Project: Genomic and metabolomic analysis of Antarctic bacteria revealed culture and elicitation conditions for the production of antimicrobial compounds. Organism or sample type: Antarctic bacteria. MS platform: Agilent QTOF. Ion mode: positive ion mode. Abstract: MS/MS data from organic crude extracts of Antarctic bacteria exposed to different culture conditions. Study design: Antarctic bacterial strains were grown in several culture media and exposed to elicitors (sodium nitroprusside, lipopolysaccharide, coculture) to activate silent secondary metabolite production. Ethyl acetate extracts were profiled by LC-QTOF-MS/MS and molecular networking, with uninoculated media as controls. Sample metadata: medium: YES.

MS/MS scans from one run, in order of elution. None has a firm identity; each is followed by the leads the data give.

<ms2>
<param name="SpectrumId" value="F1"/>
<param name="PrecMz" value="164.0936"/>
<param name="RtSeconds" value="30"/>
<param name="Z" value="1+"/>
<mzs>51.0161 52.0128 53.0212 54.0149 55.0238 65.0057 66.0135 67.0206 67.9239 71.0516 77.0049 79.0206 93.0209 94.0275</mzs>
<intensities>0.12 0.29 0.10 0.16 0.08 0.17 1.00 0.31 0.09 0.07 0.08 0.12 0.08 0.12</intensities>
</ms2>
Ion formula probably C7H10N5+. A better scan would help confirm this. Much of the strong signal is not assigned to this ion.

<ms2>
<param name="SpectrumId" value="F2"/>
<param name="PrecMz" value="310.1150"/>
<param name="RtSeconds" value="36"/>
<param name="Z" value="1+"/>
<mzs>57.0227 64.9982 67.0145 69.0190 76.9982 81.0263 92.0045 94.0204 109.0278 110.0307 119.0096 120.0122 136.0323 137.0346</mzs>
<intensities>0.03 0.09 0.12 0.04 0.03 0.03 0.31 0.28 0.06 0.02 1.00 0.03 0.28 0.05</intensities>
<ann>"" "" "" "" "" "" "" "" "C6H5O2+" "" "C2H3N2O4+" "" "" ""</ann>
</ms2>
C12H16N5O5+; most likely C12H15N5O5 as [M+H]+. No structure assigned. A better scan would help confirm this. Confidence 0.79.
Possible structures for C12H15N5O5 [M+H]+ (probability): 0.19 CC(=O)OCC1OC(n2cnc3c(N)ncnc32)C(O)C1O; 0.81 not listed

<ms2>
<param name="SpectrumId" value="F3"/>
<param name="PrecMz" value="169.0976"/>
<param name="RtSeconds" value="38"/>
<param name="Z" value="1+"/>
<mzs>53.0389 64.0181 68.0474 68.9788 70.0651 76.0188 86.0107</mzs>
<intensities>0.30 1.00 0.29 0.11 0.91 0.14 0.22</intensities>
<ann>"C4H5+" "C4H2N+" "" "" "C4H8N+" "" ""</ann>
</ms2>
C8H13N2O2+; most likely C8H12N2O2 as [M+H]+. No structure assigned. A better scan would help confirm this. Confidence 0.74.
Possible structures for C8H12N2O2 [M+H]+ (probability): 0.19 Cyclo(-Ala-Pro), CC1N=C(O)C2CCCN2C1=O; 0.06 N-prop-2-enoylpyrrolidine-2-carboxamide, C=CC(=O)NC(=O)C1CCCN1; 0.75 not listed

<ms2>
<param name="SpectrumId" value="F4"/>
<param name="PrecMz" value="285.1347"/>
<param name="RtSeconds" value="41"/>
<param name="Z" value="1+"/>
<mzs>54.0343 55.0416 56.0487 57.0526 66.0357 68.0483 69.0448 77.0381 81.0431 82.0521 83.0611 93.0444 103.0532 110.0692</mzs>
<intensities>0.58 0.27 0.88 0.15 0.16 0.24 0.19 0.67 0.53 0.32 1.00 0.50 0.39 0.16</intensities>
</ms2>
By mass alone: 83.0611 C4H7N2+, 69.0448 C3H5N2+, 56.0487 C3H6N+, 54.0343 C3H4N+.

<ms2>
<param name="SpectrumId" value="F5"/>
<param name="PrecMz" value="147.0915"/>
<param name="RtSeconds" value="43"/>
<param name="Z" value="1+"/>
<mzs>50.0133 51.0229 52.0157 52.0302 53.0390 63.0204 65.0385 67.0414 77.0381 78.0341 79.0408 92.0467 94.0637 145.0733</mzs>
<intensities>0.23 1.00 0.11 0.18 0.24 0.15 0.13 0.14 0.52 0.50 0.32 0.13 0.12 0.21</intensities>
<ann>"" "C4H3+" "" "" "C4H5+" "" "C5H5+" "" "C6H5+" "C5H4N+" "" "" "C6H8N+" ""</ann>
</ms2>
Tentatively Dimethylbenzimidazole, Cc1cc2nc[nH]c2cc1C (C9H10N2, [M+H]+). Confidence 0.50.
Possible structures for C9H10N2 [M+H]+ (probability): 0.50 Dimethylbenzimidazole, Cc1cc2nc[nH]c2cc1C; 0.06 1,3-Dimethylpyrrolo[1,2-a]pyrazine, Cc1cn2cccc2c(C)n1; 0.05 3,4-Dimethylpyrrolo[1,2-a]pyrazine, Cc1ncc2cccn2c1C; 0.39 not listed

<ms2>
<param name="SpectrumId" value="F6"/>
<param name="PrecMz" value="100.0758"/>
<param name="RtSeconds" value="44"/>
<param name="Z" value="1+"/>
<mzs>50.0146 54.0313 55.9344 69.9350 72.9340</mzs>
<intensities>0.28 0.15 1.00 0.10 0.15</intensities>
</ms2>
Ion formula probably C5H10NO+. Much of the strong signal is not assigned to this ion.

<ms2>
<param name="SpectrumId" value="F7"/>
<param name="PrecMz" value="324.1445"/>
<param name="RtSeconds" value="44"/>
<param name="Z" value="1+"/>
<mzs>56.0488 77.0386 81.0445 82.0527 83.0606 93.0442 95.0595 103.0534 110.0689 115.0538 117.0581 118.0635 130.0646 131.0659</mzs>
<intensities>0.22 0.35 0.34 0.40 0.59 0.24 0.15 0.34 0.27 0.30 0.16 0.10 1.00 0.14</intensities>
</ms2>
Tentative formulas, best first: C17H18N5O2+ (score 0.32, explains 88%). By mass alone: 83.0606 C4H7N2+, 77.0386 C6H5+, 56.0488 C3H6N+.

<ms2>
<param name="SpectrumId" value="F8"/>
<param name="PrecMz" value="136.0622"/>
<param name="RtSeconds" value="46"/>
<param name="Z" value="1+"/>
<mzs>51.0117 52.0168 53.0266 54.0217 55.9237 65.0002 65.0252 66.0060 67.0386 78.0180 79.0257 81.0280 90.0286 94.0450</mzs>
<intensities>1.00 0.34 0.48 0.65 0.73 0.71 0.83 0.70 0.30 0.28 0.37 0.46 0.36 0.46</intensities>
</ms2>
Ion formula probably C5H6N5+. Much of the strong signal is not assigned to this ion.

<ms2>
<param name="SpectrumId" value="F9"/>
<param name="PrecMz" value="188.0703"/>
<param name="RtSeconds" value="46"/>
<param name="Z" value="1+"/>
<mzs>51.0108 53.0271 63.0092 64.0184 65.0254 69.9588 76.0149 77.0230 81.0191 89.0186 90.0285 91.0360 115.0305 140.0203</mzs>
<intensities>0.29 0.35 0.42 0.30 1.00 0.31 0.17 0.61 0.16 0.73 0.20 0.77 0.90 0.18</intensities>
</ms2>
Composition C11H10NO2+; not identified further. A better scan would help confirm this. Much of the strong signal is not assigned to this ion.

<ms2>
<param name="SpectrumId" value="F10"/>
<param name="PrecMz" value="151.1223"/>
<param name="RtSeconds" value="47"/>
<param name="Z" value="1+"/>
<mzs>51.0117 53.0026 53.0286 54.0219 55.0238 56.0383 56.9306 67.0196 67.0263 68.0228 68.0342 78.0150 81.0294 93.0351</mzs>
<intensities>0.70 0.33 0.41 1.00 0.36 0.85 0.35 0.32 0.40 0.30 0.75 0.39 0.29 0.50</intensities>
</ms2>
Composition C9H15N2+; not identified further. A better scan would help confirm this. Much of the strong signal is not assigned to this ion.

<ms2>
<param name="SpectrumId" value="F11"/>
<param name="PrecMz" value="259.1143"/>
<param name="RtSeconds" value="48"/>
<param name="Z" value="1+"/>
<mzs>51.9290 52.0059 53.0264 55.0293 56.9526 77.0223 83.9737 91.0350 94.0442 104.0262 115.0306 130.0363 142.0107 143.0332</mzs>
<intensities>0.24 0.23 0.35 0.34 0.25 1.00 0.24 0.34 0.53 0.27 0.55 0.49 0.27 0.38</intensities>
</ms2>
By mass alone: 77.0223 C2H5O3+, 55.0293 C2H3N2+.

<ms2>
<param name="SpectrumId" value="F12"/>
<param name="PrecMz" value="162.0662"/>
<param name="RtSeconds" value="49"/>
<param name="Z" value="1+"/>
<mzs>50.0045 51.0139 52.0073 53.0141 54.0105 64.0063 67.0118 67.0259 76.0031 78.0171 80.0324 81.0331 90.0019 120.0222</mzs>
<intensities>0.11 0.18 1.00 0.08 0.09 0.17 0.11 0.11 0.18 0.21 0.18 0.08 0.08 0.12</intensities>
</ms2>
Ion formula probably C8H8N3O+. A better scan would help confirm this. Much of the strong signal is not assigned to this ion.

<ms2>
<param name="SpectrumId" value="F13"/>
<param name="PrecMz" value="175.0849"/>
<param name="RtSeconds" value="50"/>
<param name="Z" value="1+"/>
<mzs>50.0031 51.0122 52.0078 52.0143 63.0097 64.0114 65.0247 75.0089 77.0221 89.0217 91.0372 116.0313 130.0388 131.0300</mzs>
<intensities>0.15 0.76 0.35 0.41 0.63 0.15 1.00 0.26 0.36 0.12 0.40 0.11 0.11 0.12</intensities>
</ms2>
Composition C10H11N2O+; not identified further. A better scan would help confirm this. Much of the strong signal is not assigned to this ion.

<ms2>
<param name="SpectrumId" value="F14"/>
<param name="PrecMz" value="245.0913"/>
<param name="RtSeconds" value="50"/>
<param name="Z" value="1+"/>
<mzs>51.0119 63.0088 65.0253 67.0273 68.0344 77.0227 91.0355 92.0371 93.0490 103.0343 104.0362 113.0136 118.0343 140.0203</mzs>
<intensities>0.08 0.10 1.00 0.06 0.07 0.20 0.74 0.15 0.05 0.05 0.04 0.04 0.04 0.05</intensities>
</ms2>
By mass alone: 77.0227 C2H5O3+, 67.0273 C3H3N2+.

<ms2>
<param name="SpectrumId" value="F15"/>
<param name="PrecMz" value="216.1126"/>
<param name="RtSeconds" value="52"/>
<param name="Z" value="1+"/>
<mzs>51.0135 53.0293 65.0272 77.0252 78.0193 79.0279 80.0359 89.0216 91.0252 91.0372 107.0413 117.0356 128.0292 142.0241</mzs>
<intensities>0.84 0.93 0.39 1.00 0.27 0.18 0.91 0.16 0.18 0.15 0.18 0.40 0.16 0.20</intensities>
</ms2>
Ion formula probably C12H14N3O+. A better scan would help confirm this. Much of the strong signal is not assigned to this ion.

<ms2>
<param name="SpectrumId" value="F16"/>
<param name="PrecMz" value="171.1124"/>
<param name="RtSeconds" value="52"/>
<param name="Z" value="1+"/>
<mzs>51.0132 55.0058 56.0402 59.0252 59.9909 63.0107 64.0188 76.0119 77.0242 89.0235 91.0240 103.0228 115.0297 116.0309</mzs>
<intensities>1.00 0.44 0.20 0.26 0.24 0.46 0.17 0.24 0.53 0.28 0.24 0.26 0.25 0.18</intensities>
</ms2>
Ion formula probably C8H15N2O2+. A better scan would help confirm this. Much of the strong signal is not assigned to this ion.

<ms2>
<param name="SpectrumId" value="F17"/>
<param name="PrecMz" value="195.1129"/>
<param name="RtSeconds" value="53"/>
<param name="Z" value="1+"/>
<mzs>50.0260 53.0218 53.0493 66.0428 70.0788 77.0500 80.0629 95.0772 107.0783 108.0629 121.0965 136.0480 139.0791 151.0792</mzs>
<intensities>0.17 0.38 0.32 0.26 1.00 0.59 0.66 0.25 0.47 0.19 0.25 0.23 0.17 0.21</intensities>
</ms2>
Ion formula probably C10H15N2O2+. A better scan would help confirm this. Much of the strong signal is not assigned to this ion.

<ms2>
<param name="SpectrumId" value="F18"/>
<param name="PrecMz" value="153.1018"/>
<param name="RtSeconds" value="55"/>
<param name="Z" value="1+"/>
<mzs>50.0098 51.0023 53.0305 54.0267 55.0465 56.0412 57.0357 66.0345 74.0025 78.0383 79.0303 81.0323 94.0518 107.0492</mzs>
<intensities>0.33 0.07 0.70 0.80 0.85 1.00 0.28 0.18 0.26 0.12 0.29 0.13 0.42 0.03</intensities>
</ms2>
Ion formula probably C8H13N2O+. A better scan would help confirm this. Much of the strong signal is not assigned to this ion.

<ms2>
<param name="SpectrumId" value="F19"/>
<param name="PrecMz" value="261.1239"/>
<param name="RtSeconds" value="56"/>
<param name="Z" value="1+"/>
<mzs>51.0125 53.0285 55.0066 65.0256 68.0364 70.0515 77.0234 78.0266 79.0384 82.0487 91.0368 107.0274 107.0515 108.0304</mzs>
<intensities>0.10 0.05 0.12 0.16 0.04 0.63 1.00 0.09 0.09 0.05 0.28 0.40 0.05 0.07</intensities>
<ann>"" "" "" "" "" "" "C2H5O3+" "" "C2H7O3+" "" "" "" "" ""</ann>
</ms2>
Likely cyclo(tyrosyl-prolyl), O=C1NC(Cc2ccc(O)cc2)C(=O)N2CCCC12 or a close isomer (C14H16N2O3, [M+H]+). A better scan would help confirm this. Confidence 0.85.
Possible structures for C14H16N2O3 [M+H]+ (probability): 0.85 cyclo(tyrosyl-prolyl), O=C1NC(Cc2ccc(O)cc2)C(=O)N2CCCC12; 0.15 not listed

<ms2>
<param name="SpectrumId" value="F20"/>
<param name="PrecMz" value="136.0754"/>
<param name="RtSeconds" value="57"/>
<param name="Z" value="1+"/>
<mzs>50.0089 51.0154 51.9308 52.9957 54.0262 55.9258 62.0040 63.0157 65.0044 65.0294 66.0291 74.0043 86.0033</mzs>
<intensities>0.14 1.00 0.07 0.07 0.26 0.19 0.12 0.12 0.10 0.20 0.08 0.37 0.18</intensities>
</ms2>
Ion formula probably C8H10NO+. A better scan would help confirm this. Much of the strong signal is not assigned to this ion.

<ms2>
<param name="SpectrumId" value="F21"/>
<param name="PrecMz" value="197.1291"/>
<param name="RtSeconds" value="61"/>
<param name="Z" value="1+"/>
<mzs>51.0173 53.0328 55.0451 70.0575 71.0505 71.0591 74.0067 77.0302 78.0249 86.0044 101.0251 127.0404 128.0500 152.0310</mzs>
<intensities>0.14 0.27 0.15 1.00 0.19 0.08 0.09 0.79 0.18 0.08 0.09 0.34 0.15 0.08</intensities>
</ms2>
Ion formula probably C10H17N2O2+. A better scan would help confirm this. Much of the strong signal is not assigned to this ion.

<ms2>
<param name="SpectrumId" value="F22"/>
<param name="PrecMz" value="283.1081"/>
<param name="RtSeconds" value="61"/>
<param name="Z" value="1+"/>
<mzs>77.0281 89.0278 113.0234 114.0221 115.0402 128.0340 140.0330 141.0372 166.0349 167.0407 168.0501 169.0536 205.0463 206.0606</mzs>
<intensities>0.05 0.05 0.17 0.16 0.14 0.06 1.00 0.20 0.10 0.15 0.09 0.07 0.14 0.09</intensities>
<ann>"" "" "C5H5O3+" "" "C5H7O3+" "C5H6NO3+" "C6H6NO3+" "" "" "" "" "" "" "C14H8NO+"</ann>
</ms2>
C16H15N2O3+; most likely C16H14N2O3 as [M+H]+. No structure assigned. A better scan would help confirm this. Confidence 0.90.

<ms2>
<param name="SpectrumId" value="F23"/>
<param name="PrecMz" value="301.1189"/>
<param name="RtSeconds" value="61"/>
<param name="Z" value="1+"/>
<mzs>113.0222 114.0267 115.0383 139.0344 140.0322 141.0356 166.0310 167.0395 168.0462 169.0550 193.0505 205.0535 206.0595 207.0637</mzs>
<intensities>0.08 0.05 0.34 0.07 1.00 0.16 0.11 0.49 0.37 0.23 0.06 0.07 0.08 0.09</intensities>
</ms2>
Composition C16H17N2O4+; not identified further. A better scan would help confirm this. Much of the strong signal is not assigned to this ion.

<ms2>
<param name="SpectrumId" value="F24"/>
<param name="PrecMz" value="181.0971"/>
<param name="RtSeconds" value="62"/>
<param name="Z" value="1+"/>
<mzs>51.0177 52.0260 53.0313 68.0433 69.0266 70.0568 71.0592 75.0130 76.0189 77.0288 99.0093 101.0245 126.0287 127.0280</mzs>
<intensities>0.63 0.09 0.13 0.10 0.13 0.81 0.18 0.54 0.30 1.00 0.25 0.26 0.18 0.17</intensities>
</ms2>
Ion formula probably C9H13N2O2+. A better scan would help confirm this. Much of the strong signal is not assigned to this ion.

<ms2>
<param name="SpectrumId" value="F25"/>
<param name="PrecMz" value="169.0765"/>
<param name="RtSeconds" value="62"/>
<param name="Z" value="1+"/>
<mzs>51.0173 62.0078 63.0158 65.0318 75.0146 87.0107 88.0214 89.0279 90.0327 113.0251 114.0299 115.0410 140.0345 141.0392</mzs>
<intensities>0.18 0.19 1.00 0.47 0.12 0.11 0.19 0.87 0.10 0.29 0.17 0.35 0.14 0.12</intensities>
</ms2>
Composition C11H9N2+; not identified further. A better scan would help confirm this. Much of the strong signal is not assigned to this ion.

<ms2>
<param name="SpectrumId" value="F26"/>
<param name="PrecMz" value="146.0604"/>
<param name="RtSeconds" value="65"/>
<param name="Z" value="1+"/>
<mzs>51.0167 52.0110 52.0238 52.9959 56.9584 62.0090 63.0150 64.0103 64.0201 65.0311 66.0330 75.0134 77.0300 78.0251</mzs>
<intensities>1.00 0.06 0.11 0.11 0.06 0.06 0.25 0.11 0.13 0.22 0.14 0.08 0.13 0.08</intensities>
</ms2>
Composition C9H8NO+; not identified further. Much of the strong signal is not assigned to this ion.

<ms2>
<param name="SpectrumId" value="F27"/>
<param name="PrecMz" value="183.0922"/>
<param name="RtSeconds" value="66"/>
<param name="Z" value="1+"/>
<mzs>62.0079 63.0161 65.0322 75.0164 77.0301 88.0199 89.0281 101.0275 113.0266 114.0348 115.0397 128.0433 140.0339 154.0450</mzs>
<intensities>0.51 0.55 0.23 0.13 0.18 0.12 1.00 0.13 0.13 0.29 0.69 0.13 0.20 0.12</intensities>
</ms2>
Ion formula probably C12H11N2+. A better scan would help confirm this. Much of the strong signal is not assigned to this ion.

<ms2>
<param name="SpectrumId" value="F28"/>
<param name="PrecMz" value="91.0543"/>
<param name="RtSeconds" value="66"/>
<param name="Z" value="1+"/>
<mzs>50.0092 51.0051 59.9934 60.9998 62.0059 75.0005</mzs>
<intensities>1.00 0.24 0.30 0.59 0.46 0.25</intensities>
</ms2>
Ion formula probably C7H7+. A better scan would help confirm this. Much of the strong signal is not assigned to this ion.

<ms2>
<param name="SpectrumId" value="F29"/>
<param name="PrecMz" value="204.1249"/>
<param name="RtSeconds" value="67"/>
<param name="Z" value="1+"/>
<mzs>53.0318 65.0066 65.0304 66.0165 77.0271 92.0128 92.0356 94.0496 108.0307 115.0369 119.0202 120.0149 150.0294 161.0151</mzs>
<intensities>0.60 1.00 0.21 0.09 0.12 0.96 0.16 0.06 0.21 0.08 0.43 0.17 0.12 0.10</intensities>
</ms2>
Ion formula probably C10H14N5+. A better scan would help confirm this. Much of the strong signal is not assigned to this ion.
